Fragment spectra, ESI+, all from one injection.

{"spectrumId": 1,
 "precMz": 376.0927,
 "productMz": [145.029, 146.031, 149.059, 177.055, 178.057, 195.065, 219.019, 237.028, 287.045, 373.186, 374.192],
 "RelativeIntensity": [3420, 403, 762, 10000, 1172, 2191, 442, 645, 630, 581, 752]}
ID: No confident match or formula. Retention time: 172 s.

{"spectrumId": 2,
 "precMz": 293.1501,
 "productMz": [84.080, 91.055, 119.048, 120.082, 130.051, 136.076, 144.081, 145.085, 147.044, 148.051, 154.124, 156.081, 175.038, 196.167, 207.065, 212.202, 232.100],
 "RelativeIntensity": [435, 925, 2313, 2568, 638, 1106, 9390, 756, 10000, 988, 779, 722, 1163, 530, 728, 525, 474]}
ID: Fragments with one fitting formula: 156.081 C11H10N+, 144.081 C10H10N+, 136.076 C8H10NO+. Candidate ion formulas, none certain: C15H21N2O4+, score 0.35. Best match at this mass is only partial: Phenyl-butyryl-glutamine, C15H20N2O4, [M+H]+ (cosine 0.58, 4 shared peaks). Retention time: 89 s.

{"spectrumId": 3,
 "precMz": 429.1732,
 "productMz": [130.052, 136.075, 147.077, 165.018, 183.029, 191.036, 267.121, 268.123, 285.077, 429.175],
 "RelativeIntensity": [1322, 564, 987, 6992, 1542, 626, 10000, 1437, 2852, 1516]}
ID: Losses from the precursor: C6H10O5 to 267.121. Fragments with one fitting formula: 147.077 C5H11N2O3+. Retention time: 220 s.

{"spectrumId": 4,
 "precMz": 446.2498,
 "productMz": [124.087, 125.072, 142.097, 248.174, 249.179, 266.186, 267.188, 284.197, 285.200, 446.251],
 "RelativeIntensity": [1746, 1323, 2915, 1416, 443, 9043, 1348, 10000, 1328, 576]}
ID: Losses from the precursor: C6H10O5 to 284.197, C6H12O6 to 266.186. Main product ions: 284.197 C14H26N3O3+, 266.186 C14H24N3O2+, 125.072 C6H9N2O+, 124.087 C6H10N3+. C20H36N3O8+; most likely C20H35N3O8 as [M+H]+. No structure assigned. Retention time: 45 s.

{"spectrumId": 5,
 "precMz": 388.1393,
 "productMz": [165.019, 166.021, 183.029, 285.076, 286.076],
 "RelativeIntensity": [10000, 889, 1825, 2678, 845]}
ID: Main product ions: 285.076 C16H13O5+, 183.029 C8H7O5+, 165.019 C8H5O4+. Best ion formula, uncertain: C20H22NO7+. Retention time: 228 s.

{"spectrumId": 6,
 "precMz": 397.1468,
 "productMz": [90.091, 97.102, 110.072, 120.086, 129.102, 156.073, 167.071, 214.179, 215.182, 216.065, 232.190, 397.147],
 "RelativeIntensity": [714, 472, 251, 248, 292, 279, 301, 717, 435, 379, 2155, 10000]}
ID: Fragments with one fitting formula: 167.071 C9H11O3+, 129.102 C6H13N2O+, 110.072 C5H8N3+, 97.102 C7H13+, 90.091 C4H12NO+. Retention time: 187 s.

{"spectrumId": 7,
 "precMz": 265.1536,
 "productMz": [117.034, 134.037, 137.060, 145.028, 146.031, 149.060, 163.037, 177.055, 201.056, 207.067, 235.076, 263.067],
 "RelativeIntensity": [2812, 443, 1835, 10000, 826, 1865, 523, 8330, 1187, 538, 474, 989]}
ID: Assigned ions: 177.055 C10H9O3+, 149.060 C9H9O2+, 145.028 C9H5O2+, 137.060 C8H9O2+, 117.034 C8H5O+. [M+H]+ of C14H20N2O3; best candidate, uncertain: Feruloylputrescine, COc1cc(C=CC(=O)NCCCCN)ccc1O. Likely class: Cinnamic acids and derivatives. Retention time: 60 s.
Possible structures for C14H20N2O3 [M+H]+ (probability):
- 58% Feruloylputrescine, COc1cc(C=CC(=O)NCCCCN)ccc1O
- 42% other

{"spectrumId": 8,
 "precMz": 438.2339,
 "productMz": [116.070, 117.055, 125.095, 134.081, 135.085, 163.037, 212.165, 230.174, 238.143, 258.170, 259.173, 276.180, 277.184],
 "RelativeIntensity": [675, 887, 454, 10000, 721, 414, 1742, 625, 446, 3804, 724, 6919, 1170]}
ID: Losses from the precursor: C6H10O5 to 276.180, C6H12O6 to 258.170. Assigned ions: 276.180 C13H26NO5+, 134.081 C5H12NO3+. Best ion formula, uncertain: C19H36NO10+. Likely class: Fatty Acyls. Retention time: 178 s.

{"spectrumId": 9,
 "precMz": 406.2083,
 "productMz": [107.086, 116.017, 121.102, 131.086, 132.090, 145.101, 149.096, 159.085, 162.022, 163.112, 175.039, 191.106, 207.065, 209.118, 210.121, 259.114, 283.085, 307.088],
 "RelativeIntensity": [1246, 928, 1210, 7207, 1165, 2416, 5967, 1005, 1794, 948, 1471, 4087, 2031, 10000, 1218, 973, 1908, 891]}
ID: Main product ions: 209.118 C12H17O3+, 131.086 C10H11+. Tentatively 12:4+3O fatty acyl hexoside, O=C(O)CC1CCC(=O)C1CC=CCCOC1OC(CO)C(O)C(O)C1O or a related isomer (C18H28O9, [M+NH4]+). Likely class: Fatty Acyls. Retention time: 166 s.

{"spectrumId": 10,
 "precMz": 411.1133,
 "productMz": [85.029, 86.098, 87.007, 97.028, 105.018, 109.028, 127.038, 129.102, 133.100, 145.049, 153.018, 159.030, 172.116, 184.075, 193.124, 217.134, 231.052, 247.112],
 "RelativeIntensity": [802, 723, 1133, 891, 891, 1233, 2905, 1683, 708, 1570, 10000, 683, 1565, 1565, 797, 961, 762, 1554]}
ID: Losses from the precursor: C12H20O10 to 87.007. Fragments with one fitting formula: 109.028 C6H5O2+, 97.028 C5H5O2+, 87.007 C3H3O3+. Retention time: 199 s.

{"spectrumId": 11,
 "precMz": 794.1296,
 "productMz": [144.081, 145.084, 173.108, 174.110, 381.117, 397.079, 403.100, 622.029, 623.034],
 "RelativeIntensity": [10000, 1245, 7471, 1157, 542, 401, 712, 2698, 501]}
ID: Fragments with one fitting formula: 173.108 C11H13N2+, 144.081 C10H10N+. Retention time: 137 s.

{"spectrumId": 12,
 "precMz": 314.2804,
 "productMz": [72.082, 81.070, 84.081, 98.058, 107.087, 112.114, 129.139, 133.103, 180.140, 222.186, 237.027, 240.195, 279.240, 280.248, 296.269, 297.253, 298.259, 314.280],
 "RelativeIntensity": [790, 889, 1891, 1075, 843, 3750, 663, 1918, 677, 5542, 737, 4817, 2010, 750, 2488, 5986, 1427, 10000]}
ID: Losses from the precursor: NH3 to 297.253, H2O to 296.269. Fragments with one fitting formula: 129.139 C7H17N2+, 84.081 C5H10N+, 81.070 C6H9+. Retention time: 105 s.

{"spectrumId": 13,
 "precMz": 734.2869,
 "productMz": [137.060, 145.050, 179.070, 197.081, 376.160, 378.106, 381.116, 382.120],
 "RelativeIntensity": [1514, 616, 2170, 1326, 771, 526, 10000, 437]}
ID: Fragments with one fitting formula: 145.050 C6H9O4+, 137.060 C8H9O2+. Retention time: 143 s.

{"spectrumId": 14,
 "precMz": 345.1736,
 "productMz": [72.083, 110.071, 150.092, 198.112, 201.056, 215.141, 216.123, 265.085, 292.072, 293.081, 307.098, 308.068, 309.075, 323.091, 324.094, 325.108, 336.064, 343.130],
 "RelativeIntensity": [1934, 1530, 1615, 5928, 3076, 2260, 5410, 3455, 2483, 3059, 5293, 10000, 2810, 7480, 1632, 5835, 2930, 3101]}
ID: Fragments with one fitting formula: 150.092 C9H12NO+, 110.071 C5H8N3+. Retention time: 191 s.

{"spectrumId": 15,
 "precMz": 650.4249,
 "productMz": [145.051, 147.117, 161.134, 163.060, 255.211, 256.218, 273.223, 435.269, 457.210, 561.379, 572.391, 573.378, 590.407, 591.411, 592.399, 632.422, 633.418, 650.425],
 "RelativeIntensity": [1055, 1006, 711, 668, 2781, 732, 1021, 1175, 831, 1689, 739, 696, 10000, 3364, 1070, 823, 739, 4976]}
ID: Assigned ions: 590.407 C34H56NO7+, 573.378 C34H53O7+, 561.379 C33H53O7+, 255.211 C19H27+, 163.060 C6H11O5+, 147.117 C11H15+. Best ion formula, uncertain: C36H60NO9+. Retention time: 280 s.

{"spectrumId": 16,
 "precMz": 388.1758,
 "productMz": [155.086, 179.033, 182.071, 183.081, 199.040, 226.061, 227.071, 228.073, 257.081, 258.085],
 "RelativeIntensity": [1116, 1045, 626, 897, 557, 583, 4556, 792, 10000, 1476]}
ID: Assigned ions: 257.081 C15H13O4+, 227.071 C14H11O3+. C21H26NO6+; most likely C21H22O6 as [M+NH4]+. No structure assigned. Retention time: 276 s.

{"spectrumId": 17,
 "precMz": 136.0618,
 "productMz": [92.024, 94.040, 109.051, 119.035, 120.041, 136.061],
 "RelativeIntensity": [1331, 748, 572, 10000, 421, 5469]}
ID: Losses from the precursor: NH3 to 119.035. The ion is C5H6N5+. Likely class: Imidazopyrimidines. A better scan would help confirm this. Retention time: 61 s.

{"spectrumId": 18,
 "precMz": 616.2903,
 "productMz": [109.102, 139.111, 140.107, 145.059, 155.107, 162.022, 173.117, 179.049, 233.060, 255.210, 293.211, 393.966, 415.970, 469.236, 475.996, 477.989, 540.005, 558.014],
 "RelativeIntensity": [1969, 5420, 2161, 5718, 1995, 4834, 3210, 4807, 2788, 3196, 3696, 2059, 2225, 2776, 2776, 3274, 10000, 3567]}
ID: Fragments with one fitting formula: 155.107 C9H15O2+, 140.107 C8H14NO+, 109.102 C8H13+. Retention time: 300 s.

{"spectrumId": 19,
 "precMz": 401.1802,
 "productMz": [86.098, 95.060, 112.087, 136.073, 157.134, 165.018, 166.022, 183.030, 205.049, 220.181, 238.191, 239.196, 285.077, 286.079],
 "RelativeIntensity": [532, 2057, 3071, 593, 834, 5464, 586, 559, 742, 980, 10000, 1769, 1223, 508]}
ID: Fragments with one fitting formula: 157.134 C8H17N2O+, 112.087 C5H10N3+, 95.060 C5H7N2+. Retention time: 231 s.

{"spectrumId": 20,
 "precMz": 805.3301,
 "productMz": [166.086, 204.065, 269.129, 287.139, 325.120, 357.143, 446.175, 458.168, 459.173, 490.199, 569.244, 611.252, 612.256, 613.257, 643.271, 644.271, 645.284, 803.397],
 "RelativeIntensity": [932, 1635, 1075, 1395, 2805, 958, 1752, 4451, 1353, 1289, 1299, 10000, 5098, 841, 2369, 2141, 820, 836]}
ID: Fragment formulas: 644.271 C33H42NO12+, 612.256 C31H38N3O10+, 446.175 C30H24NO3+, 325.120 C18H17N2O4+, 287.139 C16H19N2O3+, 204.065 C11H10NO3+. Tentatively Ep-PxB-5, C=CC1=C(C)C(=Cc2[nH]c(C3c4[nH]c(Cc5[nH]c(C=O)c(C)c5CCOC5OC(CO)C(O)C(O)C5O)c(C)c4C(=O)C3C(=O)OC)c(CCC(=O)O)c2C)NC1=O or a related isomer (C41H48N4O13, [M+H]+). Likely class: Tetrapyrroles and derivatives. Retention time: 299 s.
Possible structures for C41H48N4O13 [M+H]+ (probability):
- 57% Ep-PxB-5, C=CC1=C(C)C(=Cc2[nH]c(C3c4[nH]c(Cc5[nH]c(C=O)c(C)c5CCOC5OC(CO)C(O)C(O)C5O)c(C)c4C(=O)C3C(=O)OC)c(CCC(=O)O)c2C)NC1=O
- 3% C=CC1=C(C)C(=Cc2[nH]c(C3c4[nH]c(Cc5[nH]c(C=O)c(C)c5CCO)c(C)c4C(=O)C3C(=O)OC)c(CCC(=O)OC3OC(CO)C(O)C(O)C3O)c2C)NC1=O (in silico)
- 40% other

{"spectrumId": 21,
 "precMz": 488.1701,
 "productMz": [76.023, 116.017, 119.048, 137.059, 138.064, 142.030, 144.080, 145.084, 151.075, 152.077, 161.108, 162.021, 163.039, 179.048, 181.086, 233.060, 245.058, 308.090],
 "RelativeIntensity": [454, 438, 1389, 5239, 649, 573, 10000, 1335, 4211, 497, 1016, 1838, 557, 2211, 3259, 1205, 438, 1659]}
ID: C20H30N3O9S+; most likely C20H29N3O9S as [M+H]+. No structure assigned. Likely class: Carboxylic acids and derivatives. A better scan would help confirm this. Retention time: 71 s.
Possible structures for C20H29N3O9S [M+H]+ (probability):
- 16% COc1cc(C(CCO)SCC(NC(=O)CCC(N)C(=O)O)C(=O)NCC(=O)O)ccc1O (in silico)
- 5% COc1cc(CC(CO)SCC(NC(=O)CCC(N)C(=O)O)C(=O)NCC(=O)O)ccc1O
- 79% other

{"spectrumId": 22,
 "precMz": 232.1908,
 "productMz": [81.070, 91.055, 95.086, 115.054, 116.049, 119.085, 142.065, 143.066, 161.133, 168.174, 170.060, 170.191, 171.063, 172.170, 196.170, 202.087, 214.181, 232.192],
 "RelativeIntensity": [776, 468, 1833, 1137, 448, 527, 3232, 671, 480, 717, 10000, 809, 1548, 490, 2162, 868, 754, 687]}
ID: Losses from the precursor: 2 H2O to 196.170. Best ion formula, uncertain: C12H26NO3+. The call may need more than this one scan. Much of the strong signal is not assigned to this ion. Retention time: 203 s.

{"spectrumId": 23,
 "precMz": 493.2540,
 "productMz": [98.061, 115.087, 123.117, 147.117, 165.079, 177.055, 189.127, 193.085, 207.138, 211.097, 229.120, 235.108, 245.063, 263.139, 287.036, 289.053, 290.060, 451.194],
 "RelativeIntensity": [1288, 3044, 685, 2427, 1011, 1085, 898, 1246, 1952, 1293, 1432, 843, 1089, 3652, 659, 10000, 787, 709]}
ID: Fragments with one fitting formula: 147.117 C11H15+, 123.117 C9H15+, 115.087 C5H11N2O+. Retention time: 214 s.

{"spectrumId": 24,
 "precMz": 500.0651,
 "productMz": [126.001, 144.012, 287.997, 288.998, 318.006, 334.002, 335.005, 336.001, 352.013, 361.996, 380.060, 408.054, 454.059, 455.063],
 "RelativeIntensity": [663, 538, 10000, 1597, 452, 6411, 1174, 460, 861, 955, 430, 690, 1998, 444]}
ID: Losses from the precursor: CH2O2 to 454.059. Assigned ions: 454.059 C22H16NO8S+, 334.002 C14H8NO7S+. Best ion formula, uncertain: C23H18NO10S+. Retention time: 292 s.

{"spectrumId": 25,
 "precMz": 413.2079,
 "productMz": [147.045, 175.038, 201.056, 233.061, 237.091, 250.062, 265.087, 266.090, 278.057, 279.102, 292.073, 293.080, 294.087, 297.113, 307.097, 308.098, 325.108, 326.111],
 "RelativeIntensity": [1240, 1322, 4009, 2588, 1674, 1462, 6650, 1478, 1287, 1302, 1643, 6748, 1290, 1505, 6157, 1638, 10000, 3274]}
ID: Assigned ions: 325.108 C19H17O5+, 265.087 C17H13O3+. C23H29N2O5+; most likely C23H28N2O5 as [M+H]+. No structure assigned. Retention time: 192 s.

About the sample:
Source: Solanum lycopersicum
Mass spectrometer: maXis
Preparation in this study: Ethanol-water (19:1) extraction of frozen solid tomato; C18 reverse-phase UHPLC on Bruker maXis Impact, positive ESI, MS and MS/MS.
Sample: treatment: fresh; strain: cherry tomato; extract: ethanol-water (19:1); organic: yes; material: tomato fruit; time: day 0; method: C18 reverse phase, positive ESI, maXis Impact; setting: Grocery Store
Dataset: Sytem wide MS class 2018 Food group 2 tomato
Tags: tomato, food, GFOP
